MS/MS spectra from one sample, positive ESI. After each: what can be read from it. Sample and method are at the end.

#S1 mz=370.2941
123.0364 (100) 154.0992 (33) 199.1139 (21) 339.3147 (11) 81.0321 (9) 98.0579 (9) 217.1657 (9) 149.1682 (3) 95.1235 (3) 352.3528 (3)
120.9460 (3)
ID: Best ion formula, uncertain: C21H40NO4+. A better scan would help confirm this. Some main peaks are unassigned, so the spectrum may be mixed. Elutes at 204 s.

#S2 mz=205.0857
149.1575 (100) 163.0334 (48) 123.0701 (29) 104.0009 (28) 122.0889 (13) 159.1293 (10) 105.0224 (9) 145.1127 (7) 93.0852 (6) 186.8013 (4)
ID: The ion is C12H13O3+. A better scan would help confirm this. Some main peaks are unassigned, so the spectrum may be mixed. Elutes at 120 s.

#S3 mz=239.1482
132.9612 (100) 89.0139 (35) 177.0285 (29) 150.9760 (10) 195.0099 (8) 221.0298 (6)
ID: The ion is C10H23O6+. A better scan would help confirm this. Some main peaks are unassigned, so the spectrum may be mixed. Elutes at 148 s.

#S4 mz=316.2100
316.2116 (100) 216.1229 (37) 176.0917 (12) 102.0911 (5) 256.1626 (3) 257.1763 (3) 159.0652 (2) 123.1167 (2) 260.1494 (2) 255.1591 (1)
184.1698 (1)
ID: Likely formula C16H29NO5 ([M+H]+, ion C16H30NO5+). Estimated probability 0.77. Elutes at 187 s.
Candidates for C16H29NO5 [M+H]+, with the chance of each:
0.37 COC(=O)CCC(=O)OCCN1C(C)(C)CC(O)CC1(C)C
0.17 C=C(CC(=O)OC)OOCCN1C(C)(C)CC(O)CC1(C)C
0.46 other
Peak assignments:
102.0911 = C5H12NO+
123.1167 = C9H15+
159.0652 = C7H11O4+
176.0917 = C7H14NO4+
216.1229 = C10H18NO4+
260.1494 = C12H22NO5+
316.2116 = C16H30NO5+ (precursor)

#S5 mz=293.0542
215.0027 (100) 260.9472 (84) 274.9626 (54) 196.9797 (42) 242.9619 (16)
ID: Reads as inorganic or metal-containing ion. Estimated probability 0.65. Elutes at 141 s.

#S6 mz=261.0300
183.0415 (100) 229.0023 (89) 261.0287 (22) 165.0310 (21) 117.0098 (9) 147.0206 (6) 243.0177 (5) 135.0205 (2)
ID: Reads as metal adduct ion. Estimated probability 0.72. Elutes at 146 s.

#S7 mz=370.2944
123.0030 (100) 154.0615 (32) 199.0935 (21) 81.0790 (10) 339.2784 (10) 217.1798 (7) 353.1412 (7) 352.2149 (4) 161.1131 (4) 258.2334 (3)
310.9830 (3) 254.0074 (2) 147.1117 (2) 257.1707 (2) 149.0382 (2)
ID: Best ion formula, uncertain: C21H40NO4+. The call may need more than this one scan. Some main peaks are unassigned, so the spectrum may be mixed. Elutes at 182 s.

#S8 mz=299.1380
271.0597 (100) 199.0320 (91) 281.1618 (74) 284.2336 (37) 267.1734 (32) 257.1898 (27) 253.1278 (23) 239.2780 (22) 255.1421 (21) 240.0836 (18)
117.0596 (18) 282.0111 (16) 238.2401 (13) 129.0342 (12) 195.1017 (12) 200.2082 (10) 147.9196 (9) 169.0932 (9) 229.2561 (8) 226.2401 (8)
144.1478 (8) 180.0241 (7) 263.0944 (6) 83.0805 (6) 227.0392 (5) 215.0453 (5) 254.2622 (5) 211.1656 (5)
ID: Best ion formula, uncertain: C17H19N2O3+. A better scan would help confirm this. Some main peaks are unassigned, so the spectrum may be mixed. Elutes at 143 s.

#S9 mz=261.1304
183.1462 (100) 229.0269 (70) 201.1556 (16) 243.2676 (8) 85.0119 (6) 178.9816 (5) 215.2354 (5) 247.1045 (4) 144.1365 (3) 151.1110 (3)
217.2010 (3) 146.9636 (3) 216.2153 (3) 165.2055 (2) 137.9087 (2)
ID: The ion is C10H22NaO6+. This ion alone may not settle the call. Some main peaks are unassigned, so the spectrum may be mixed. Elutes at 167 s.

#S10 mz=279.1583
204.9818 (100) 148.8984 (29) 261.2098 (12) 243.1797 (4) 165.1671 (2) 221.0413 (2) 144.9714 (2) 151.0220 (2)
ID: The ion is C16H23O4+. A better scan would help confirm this. Some main peaks are unassigned, so the spectrum may be mixed. Elutes at 206 s.

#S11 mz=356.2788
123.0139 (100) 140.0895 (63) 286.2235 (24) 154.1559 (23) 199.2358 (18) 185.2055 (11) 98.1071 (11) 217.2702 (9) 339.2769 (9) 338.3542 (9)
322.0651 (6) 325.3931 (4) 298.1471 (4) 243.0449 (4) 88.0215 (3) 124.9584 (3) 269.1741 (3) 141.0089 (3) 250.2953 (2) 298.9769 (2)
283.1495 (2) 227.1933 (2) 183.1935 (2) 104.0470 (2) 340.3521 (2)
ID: Best ion formula, uncertain: C20H38NO4+. A better scan would help confirm this. Some main peaks are unassigned, so the spectrum may be mixed. Elutes at 198 s.

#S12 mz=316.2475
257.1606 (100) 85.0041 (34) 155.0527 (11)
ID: Best ion formula, uncertain: C17H34NO4+. A better scan would help confirm this. Elutes at 199 s.

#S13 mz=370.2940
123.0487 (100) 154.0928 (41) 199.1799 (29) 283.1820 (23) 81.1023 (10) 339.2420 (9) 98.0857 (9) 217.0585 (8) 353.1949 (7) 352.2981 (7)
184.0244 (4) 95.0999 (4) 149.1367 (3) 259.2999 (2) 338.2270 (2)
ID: Best ion formula, uncertain: C21H40NO4+. A better scan would help confirm this. Some main peaks are unassigned, so the spectrum may be mixed. Elutes at 143 s.

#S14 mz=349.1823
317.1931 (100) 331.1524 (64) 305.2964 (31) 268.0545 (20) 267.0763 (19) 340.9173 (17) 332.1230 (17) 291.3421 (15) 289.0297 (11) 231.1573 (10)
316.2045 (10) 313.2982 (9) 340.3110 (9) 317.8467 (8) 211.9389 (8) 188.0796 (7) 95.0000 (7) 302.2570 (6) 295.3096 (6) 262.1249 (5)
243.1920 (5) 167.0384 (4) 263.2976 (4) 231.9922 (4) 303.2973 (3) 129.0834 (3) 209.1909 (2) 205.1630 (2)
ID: Best ion formula, uncertain: C14H30NaO8+. This ion alone may not settle the call. Elutes at 157 s.

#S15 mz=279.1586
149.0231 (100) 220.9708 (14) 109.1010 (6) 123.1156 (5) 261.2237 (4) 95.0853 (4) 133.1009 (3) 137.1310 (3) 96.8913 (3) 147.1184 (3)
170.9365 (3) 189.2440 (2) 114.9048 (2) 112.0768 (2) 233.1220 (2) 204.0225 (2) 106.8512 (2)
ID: Likely formula C16H22O4 ([M+H]+, ion C16H23O4+). Likely class: Benzene and substituted derivatives. Estimated probability 0.92. Elutes at 184 s.
Candidates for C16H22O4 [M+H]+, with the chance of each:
0.30 Dibutyl phthalate, CCCCOC(=O)c1ccccc1C(=O)OCCCC
0.11 Diisobutyl phthalate, CC(C)COC(=O)c1ccccc1C(=O)OCC(C)C
0.08 MEHP, CCCCC(CC)COC(=O)c1ccccc1C(=O)O
0.05 Octyl hydrogen phthalate, CCCCCCCCOC(=O)c1ccccc1C(=O)O
0.46 other
Peak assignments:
109.1010 = C8H13+
149.0231 = C8H5O3+

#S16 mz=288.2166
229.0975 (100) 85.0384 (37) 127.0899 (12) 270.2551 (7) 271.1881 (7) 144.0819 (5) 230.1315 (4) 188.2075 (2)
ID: Best ion formula, uncertain: C15H30NO4+. A better scan would help confirm this. Some main peaks are unassigned, so the spectrum may be mixed. Elutes at 179 s.

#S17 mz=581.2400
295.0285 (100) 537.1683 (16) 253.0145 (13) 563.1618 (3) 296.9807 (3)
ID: Best ion formula, uncertain: C33H33N4O6+. A better scan would help confirm this. Elutes at 146 s.

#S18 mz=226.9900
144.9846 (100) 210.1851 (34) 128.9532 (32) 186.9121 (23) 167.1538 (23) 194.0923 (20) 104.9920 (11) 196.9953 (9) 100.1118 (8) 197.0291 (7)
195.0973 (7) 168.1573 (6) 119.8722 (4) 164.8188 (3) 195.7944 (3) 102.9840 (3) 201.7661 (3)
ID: Reads as inorganic or metal-containing ion. A better scan would help confirm this. Estimated probability 0.77. Elutes at 169 s.

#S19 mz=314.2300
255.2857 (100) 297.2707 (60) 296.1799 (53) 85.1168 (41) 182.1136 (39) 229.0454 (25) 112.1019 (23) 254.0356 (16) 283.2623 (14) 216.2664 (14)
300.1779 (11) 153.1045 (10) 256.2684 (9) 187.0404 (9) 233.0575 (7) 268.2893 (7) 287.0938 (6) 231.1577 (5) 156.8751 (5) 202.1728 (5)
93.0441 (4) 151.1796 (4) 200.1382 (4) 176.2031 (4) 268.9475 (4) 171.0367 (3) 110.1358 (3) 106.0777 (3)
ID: Best ion formula, uncertain: C17H32NO4+. A better scan would help confirm this. Some main peaks are unassigned, so the spectrum may be mixed. Elutes at 202 s.

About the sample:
Sample origin: Homo sapiens
Mass spectrometer: LTQ Velos ETD
Study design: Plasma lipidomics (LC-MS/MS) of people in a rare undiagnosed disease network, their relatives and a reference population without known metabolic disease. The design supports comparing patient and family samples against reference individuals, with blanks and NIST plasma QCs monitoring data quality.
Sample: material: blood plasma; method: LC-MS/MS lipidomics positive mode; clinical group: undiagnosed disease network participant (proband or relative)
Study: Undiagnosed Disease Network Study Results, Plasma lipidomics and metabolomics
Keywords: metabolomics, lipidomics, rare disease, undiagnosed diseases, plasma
